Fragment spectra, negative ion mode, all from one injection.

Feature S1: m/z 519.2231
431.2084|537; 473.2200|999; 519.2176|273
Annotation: Tentative composition C27H35O10-.

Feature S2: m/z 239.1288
167.1439|48 C11H19O- loss of C2O3; 195.1389|999 C12H19O2- loss of CO2; 239.1261|54
Annotation: C13H19O4-; most likely C13H20O4 as [M-H]-. No structure assigned. Estimated probability 0.99.
Chance of each structure for C13H20O4 [M-H]-: CC(C)CC(=O)C1=C(O)C(CC(C)C)OC1=O: 0.08 | 2-heptyl-4-methylidene-5-oxooxolane-3-carboxylic acid, C=C1C(=O)OC(CCCCCCC)C1C(=O)O: 0.03 | not listed: 0.89

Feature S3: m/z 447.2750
311.2228|50 C18H31O4- loss of C8H8O2; 312.2261|8; 379.2108|7; 381.2074|16 C24H29O4- loss of C2H10O2; 425.1969|22; 447.2750|999 C26H39O6- (precursor)
Annotation: C26H39O6-; most likely C26H40O6 as [M-H]-. No structure assigned. Estimated probability 0.78.

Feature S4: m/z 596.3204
491.2283|999 C22H38NO9P-•; 492.2317|285; 596.3204|250 C27H51NO11P- (precursor)
Annotation: The ion is C27H51NO11P-. Class: Glycerophospholipids. A better scan would help confirm this. Estimated probability 0.94.

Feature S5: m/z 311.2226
115.0400|147 C5H7O3- loss of C13H24O; 173.0818|246 C8H13O4- loss of C10H18; 293.2123|168 C18H29O3- loss of H2O; 311.2233|999 C18H31O4- (precursor)
Annotation: Likely the lipid FA 18:2;O2 (C18H32O4, [M-H]-). Estimated probability 0.70.

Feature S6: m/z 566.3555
72.0453|50 C3H6NO-; 73.0405|74 C2H5N2O-; 87.0562|83 C3H7N2O-; 88.0403|226 C3H6NO2-; 98.0247|44 C4H4NO2-; 112.0403|54 C5H6NO2-; 115.0875|63 C5H11N2O-; 126.0672|52 C5H8N3O-; 129.0668|121 C5H9N2O2-; 129.1031|54 C6H13N2O-; 139.0875|60 C7H11N2O-; 165.1030|209 C9H13N2O-; 182.1296|554 C9H16N3O-; 200.1401|161 C9H18N3O2-; 239.1512|112 C11H19N4O2-; 271.1415|56 C11H19N4O4-; 295.1773|97; 313.1880|999 C14H25N4O4-; 327.2038|47 C15H27N4O4-; 382.2096|75 C17H28N5O5- loss of C11H20O2; 441.3078|101 C22H41N4O5- loss of C6H7NO2; 566.3563|364 C28H48N5O7- (precursor)
Annotation: C28H48N5O7-; most likely C28H49N5O7 as [M-H]-. No structure assigned. Class: Peptidomimetics. Estimated probability 0.81.
Chance of each structure for C28H49N5O7 [M-H]-: Isariin C, CCCCCCC1CC(=O)NCC(=O)NC(C(C)C)C(=O)NC(CC(C)C)C(=O)NC(C)C(=O)NC(C)C(=O)O1: 0.08 | CCCCCCCC1OC(=O)C(C)NC(=O)C(C)NC(=O)C(CC(C)C)NC(=O)C(C(C)C)NC(=O)CNC1=O (in silico): 0.03 | not listed: 0.89

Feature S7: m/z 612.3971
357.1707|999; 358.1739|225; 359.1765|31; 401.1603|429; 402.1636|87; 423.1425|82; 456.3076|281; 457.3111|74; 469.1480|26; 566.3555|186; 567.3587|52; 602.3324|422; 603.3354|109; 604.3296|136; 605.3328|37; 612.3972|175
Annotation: Tentative composition C30H54N5O8-. A better scan would help confirm this. Some main peaks are unassigned, so the spectrum may be mixed.

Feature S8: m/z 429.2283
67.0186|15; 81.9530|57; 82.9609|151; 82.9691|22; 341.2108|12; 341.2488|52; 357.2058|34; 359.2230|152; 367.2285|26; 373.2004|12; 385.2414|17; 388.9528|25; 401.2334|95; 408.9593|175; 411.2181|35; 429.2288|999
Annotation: C25H33O6-; most likely C25H34O6 as [M-H]-. No structure assigned.

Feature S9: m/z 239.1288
154.0637|248 C8H10O3-•; 195.1393|999 C12H19O2- loss of CO2; 239.1294|102 C13H19O4- (precursor)
Annotation: C13H19O4-; most likely C13H20O4 as [M-H]-. No structure assigned. A better scan would help confirm this. Estimated probability 0.92.
Chance of each structure for C13H20O4 [M-H]-: CC(C)CC(=O)C1=C(O)C(CC(C)C)OC1=O: 0.07 | 2-heptyl-4-methylidene-5-oxooxolane-3-carboxylic acid, C=C1C(=O)OC(CCCCCCC)C1C(=O)O: 0.03 | not listed: 0.90

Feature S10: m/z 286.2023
74.0246|999 C2H4NO2-; 86.0611|23; 130.0510|467 C5H8NO3- loss of C10H20O; 286.2025|172 C15H28NO4- (precursor)
Annotation: Tentatively the lipid FA 13:0;O amide of glycine (C15H29NO4, [M-H]-). Estimated probability 0.54.

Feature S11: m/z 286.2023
74.0245|754 C2H4NO2-; 130.0510|999 C5H8NO3- loss of C10H20O; 286.2027|461 C15H28NO4- (precursor)
Annotation: Tentatively the lipid FA 13:0;O amide of glycine (C15H29NO4, [M-H]-). Estimated probability 0.54.

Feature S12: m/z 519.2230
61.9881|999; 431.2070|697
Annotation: The ion is C27H35O10-. A better scan would help confirm this. Some main peaks are unassigned, so the spectrum may be mixed.

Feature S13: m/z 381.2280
329.1758|999 C20H25O4- loss of CH8O2; 330.1790|194; 331.1826|22; 357.2646|295; 358.2683|74; 373.1656|237; 374.1690|58; 381.2280|783 C21H33O6- (precursor)
Annotation: C21H33O6-; most likely C21H34O6 as [M-H]-. No structure assigned. Estimated probability 0.74.

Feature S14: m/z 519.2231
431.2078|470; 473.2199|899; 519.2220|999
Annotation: Tentative composition C27H35O10-.

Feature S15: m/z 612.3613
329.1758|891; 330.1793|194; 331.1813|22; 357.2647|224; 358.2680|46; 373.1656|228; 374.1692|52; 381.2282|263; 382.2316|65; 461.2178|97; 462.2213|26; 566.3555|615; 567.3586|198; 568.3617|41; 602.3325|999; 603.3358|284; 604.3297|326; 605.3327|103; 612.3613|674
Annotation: The ion is C29H50N5O9-. A better scan would help confirm this.

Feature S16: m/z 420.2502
232.1081|50; 374.2449|999 C21H32N3O3- loss of CH2O2
Annotation: Tentative composition C22H34N3O5-. Class: Benzene and substituted derivatives. Estimated probability 0.82.

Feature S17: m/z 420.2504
358.2484|48; 374.2451|999 C21H32N3O3- loss of CH2O2; 420.2480|63 C22H34N3O5- (precursor)
Annotation: Tentative composition C22H34N3O5-. Class: Benzene and substituted derivatives. Another ion of the same compound would help confirm this. Estimated probability 0.88.

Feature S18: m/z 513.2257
463.2343|21 C25H35O8- loss of CH3Cl; 477.2484|71 C26H37O8- loss of HCl; 513.2260|999 C26H38ClO8- (precursor)
Annotation: C26H38ClO8-; most likely C26H38O8 as [M+Cl]-. No structure assigned. Another ion of the same compound would help confirm this. Estimated probability 0.92.

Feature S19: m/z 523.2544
329.1758|66 C20H25O4- loss of C7H14O6; 425.1971|999 C25H29O6- loss of C2H10O4; 426.2004|280; 461.1736|41; 477.2490|77 C26H37O8- loss of CH2O2; 478.2523|21; 513.2257|32; 519.2231|24; 523.2545|222 C27H39O10- (precursor)
Annotation: Tentative composition C27H39O10-. Estimated probability 0.80.

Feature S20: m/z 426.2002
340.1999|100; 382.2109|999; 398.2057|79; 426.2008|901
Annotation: The ion is C25H29O6-. What was isolated is the M+1 isotope of that ion.

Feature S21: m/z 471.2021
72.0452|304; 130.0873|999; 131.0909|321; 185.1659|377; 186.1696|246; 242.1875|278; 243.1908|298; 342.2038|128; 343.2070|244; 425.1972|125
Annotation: The ion is C26H31O8-. A better scan would help confirm this.

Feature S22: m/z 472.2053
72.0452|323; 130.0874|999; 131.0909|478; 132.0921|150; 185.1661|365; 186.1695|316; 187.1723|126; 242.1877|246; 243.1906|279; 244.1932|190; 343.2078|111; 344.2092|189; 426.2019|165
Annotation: The ion is C26H31O8-. What was isolated is the M+1 isotope of that ion.
